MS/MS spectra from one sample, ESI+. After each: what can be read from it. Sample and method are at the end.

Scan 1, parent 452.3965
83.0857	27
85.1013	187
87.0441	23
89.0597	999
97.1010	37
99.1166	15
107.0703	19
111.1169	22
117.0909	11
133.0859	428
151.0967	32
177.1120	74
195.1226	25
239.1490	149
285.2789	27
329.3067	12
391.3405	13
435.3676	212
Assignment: Tentatively CCCCCCCCCCCCCCOCCOCCOCCOCCOCCO or a related isomer (C24H50O6, [M+NH4]+). Confidence 0.54. Retention 437 s.
Candidates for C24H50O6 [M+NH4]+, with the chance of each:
- CCCCCCCCCCCCCCOCCOCCOCCOCCOCCO, p=0.54
- not listed, p=0.46
Annotated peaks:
- 435.3676: C24H51O6+ loss of NH3
- 239.1490: C10H23O6+
- 85.1013: C6H13+

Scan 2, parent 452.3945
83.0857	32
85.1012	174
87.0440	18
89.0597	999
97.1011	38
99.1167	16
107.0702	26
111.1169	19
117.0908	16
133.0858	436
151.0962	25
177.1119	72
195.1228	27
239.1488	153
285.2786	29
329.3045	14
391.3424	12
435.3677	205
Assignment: Likely CCCCCCCCCCCCCCOCCOCCOCCOCCOCCO or a close isomer (C24H50O6, [M+NH4]+). Class: Organooxygen compounds. Confidence 0.73. Retention 437 s.
Candidates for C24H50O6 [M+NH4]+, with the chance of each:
- CCCCCCCCCCCCCCOCCOCCOCCOCCOCCO, p=0.73
- not listed, p=0.27
Annotated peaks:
- 435.3677: C24H51O6+ loss of NH3
- 239.1488: C10H23O6+
- 85.1012: C6H13+

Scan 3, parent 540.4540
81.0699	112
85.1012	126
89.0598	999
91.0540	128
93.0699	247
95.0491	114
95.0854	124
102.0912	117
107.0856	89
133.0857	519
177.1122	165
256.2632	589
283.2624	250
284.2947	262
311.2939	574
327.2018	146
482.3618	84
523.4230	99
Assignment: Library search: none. No formula scored well. Fragments with one fitting formula: 133.0857 C6H13O3+, 107.0856 C8H11+, 102.0912 C5H12NO+, 95.0854 C7H11+, 95.0491 C6H7O+, 93.0699 C7H9+, 91.0540 C7H7+, 89.0598 C4H9O2+, 85.1012 C6H13+, 81.0699 C6H9+. Commonly read as 133.0857 (polyethylene glycol unit), 89.0598 (polyethylene glycol unit), though other structures fit. Retention 438 s.

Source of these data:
Source given for the study: Homo sapiens
Acquired on: Q Exactive
Study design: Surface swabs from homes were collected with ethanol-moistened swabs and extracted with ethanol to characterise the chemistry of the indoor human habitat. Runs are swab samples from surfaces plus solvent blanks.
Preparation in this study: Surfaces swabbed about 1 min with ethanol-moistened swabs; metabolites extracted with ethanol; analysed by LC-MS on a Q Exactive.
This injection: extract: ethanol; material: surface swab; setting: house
Title: Homechem LCMS data
